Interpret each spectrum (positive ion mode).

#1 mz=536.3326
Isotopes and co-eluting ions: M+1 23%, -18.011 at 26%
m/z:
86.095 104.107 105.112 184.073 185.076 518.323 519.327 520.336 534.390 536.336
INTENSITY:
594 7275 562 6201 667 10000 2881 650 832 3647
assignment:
[C5H12N+] [C5H14NO+] - [C5H15NO4P+] - [C26H49NO7P+ (H2O lost)] - - - [C26H51NO8P+ (precursor)]
-> Ion C26H51NO8P+, likely [M+H]+ of C26H50NO8P; structure open. Class: Glycerophospholipids. Estimated probability 0.81. RT = 343 s Energy setting: 20.

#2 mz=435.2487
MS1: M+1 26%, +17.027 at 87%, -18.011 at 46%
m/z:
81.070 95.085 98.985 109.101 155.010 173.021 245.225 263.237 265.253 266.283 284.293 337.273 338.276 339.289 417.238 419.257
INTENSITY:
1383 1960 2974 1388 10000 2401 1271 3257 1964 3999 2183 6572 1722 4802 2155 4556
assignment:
[C6H9+] [C7H11+] [H4O4P+] [C8H13+] [C3H8O5P+] - [C18H29+ (C3H11O7P lost)] [C18H31O+ (C3H9O6P lost)] [C18H33O+ (C3H7O6P lost)] - - [C21H37O3+ (H3PO4 lost)] - [C21H39O3+ (HO4P lost)] [C21H38O6P+ (H2O lost)] -
-> A weak lead: LPA 18:2, C21H39O7P, [M+H]+. Estimated probability 0.54. RT = 343 s Energy setting: 20.

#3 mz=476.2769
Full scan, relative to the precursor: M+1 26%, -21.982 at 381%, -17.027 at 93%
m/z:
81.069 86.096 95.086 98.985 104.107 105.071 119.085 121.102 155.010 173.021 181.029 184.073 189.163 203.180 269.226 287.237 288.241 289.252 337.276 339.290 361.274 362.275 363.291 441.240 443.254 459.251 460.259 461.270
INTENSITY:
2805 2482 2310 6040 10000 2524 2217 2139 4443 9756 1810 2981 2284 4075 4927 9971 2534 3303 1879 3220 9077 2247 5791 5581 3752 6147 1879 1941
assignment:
[C6H9+] [C5H12N+] [C7H11+] - [C5H14NO+] [C8H9+] - [C9H13+] - - - - - [C15H23+] - - - - - [C19H40NaO3+ (C2H4NO4P lost)] - - - - - [C21H41NaO7P+ (NH3 lost)] - -
-> A weak lead: LPE 16:0, C21H44NO7P, [M+Na]+. This ion alone may not settle the call. Estimated probability 0.55. RT = 344 s Energy setting: 20.

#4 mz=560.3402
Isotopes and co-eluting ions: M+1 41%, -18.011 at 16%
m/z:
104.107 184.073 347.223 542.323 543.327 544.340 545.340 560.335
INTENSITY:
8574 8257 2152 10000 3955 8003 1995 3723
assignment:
[C5H14NO+] [C5H15NO4P+] [C21H31O4+] [C28H49NO7P+ (H2O lost)] - - - [C28H51NO8P+ (precursor)]
-> Probably LPC 20:4;O, C28H50NO8P, as [M+H]+. Estimated probability 0.80. RT = 346 s Energy setting: 20.

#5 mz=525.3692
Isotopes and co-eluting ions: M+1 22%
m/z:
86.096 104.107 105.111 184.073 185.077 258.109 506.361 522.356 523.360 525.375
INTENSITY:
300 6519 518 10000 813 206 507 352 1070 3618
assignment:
- [C5H14NO+] - [C5H15NO4P+] - - - - - -
-> Tentative composition C25H54N2O7P+. Class: Glycerophospholipids. Estimated probability 0.85. RT = 347 s Energy setting: 20.

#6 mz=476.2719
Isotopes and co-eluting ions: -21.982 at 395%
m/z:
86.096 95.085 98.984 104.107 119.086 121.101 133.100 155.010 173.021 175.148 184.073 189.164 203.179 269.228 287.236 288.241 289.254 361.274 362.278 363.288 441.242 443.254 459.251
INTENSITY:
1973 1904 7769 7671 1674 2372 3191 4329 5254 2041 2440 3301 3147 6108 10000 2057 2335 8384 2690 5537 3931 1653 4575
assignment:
[C5H12N+] - - [C5H14NO+] [C9H11+] [C9H13+] - - - [C13H19+] - [C14H21+] - [C20H29+] - - [C20H33O+ (CH11NNaO6P lost)] - - - - - [C21H41NaO7P+ (NH3 lost)]
-> A weak lead: LPE 16:0, C21H44NO7P, [M+Na]+. This ion alone may not settle the call. Estimated probability 0.51. RT = 348 s Energy setting: 20.

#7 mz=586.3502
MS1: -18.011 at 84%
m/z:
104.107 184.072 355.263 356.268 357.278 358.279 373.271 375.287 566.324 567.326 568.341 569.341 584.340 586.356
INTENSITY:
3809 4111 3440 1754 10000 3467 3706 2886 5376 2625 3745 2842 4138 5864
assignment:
[C5H14NO+] [C5H15NO4P+] - - [C24H37O2+] - [C24H37O3+] [C24H39O3+] - - [C30H51NO7P+ (H2O lost)] - - [C30H53NO8P+ (precursor)]
-> A weak lead: PC 22:4, C30H52NO8P, [M+H]+. This spectrum alone may not be enough to confirm it. Estimated probability 0.52. RT = 349 s Energy setting: 20.

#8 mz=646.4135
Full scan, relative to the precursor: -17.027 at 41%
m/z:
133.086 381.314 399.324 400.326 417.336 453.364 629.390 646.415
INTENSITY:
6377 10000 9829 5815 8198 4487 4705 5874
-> Tentative composition C33H60NO11+. RT = 349 s Energy setting: 20.

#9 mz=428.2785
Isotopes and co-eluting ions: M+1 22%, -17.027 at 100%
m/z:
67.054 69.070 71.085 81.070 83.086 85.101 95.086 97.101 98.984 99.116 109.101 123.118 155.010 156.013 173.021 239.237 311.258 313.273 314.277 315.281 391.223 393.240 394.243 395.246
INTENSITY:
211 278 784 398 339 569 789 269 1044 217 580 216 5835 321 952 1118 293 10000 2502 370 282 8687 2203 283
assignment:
- - [C5H11+] - - [C6H13+] [C7H11+] - [H4O4P+] - [C8H13+] - [C3H8O5P+] - [C3H10O6P+] [C16H31O+ (C3H12NO6P lost)] - - - - - [C19H38O6P+ (H2O + NH3 lost)] - -
-> Composition C19H43NO7P+; not identified further. Class: Glycerophospholipids. Estimated probability 0.98. RT = 354 s Energy setting: 20.

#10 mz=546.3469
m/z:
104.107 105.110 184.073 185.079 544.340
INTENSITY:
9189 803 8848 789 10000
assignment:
[C5H14NO+] - - - -
-> Tentative composition C26H54NNaO7P+. This ion alone may not settle the call. Estimated probability 0.84. RT = 355 s Energy setting: 20.

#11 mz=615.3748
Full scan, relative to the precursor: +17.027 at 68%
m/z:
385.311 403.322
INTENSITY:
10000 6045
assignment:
[C26H41O2+] [C26H43O3+]
-> Ion C32H55O11+, likely [M+H]+ of C32H54O11; structure open. Class: Steroids and steroid derivatives. This scan alone may not settle the call. Estimated probability 0.87. RT = 358 s Energy setting: 20.

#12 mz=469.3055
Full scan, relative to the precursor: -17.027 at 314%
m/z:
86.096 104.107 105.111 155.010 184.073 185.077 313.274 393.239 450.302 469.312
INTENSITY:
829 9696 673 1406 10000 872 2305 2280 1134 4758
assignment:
[C5H12N+] [C5H14NO+] - - [C5H15NO4P+] - - [C19H38O6P+ (C2H8N2O lost)] - -
-> Tentative composition C21H46N2O7P+. This ion alone may not settle the call. Estimated probability 0.69. RT = 358 s Energy setting: 20.

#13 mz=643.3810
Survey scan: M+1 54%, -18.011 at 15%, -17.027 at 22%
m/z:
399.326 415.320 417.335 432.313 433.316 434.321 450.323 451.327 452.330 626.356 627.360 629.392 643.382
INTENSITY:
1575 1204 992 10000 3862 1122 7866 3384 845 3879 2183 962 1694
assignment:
[C27H43O2+] - - - - - [C26H44NO5+ (C6H11NO6 lost)] - - [C32H52NO11+ (NH3 lost)] - - [C32H55N2O11+ (precursor)]
-> Ion C32H55N2O11+, likely [M+NH4]+ of C32H51NO11; structure open. Estimated probability 0.83. RT = 359 s Energy setting: 20.
Structure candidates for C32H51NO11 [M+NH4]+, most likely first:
- Glycochenodeoxycholic acid 3-glucuronide, CC(CCC(=O)NCC(=O)O)C1CCC2C3C(O)CC4CC(OC5OC(C(=O)O)C(O)C(O)C5O)CCC4(C)C3CCC12C, p=0.18
- CC(CCC(=O)NCC(=O)O)C1CCC2C3CCC4CC(OC5OC(C(=O)O)C(O)C(O)C5O)CCC4(C)C3CC(O)C12C (in silico), p=0.07
- not listed, p=0.75

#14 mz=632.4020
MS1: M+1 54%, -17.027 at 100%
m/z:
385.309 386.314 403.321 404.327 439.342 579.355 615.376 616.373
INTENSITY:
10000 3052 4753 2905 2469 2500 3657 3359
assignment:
- - [C26H43O3+] - [C26H47O5+ (C6H11NO6 lost)] [C32H51O9+ (2 H2O + NH3 lost)] [C32H55O11+ (NH3 lost)] [C31H54NO11+ (CH4 lost)]
-> Tentative composition C32H58NO11+. Class: Steroids and steroid derivatives. Estimated probability 0.79. RT = 360 s Energy setting: 20.

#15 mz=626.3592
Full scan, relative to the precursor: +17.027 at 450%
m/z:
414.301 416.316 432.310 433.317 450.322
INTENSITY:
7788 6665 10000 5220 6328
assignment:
[C26H40NO3+] [C26H42NO3+] [C26H42NO4+ (C6H10O7 lost)] [C23H45O7+ (C9H7NO4 lost)] [C26H44NO5+ (C6H8O6 lost)]
-> Tentative composition C32H52NO11+. Estimated probability 0.64. RT = 361 s Energy setting: 20.
Structure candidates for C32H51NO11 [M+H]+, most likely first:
- Glycochenodeoxycholic acid 3-glucuronide, CC(CCC(=O)NCC(=O)O)C1CCC2C3C(O)CC4CC(OC5OC(C(=O)O)C(O)C(O)C5O)CCC4(C)C3CCC12C, p=0.19
- CC(CCC(=O)NCC(=O)O)C1CCC2C3CCC4CC(OC5OC(C(=O)O)C(O)C(O)C5O)CCC4(C)C3CC(O)C12C (in silico), p=0.03
- not listed, p=0.78

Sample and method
Sample origin: Homo sapiens
Acquired on: Bruker Impact II QqTOF
Method: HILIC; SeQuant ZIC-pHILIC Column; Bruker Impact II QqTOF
Clinical group: compensated NAFLD-related cirrhosis
Material: serum
Sample: chromatography: HILIC; SeQuant ZIC-pHILIC Column
Project: Cirrhosis-related metabolomics study
Repository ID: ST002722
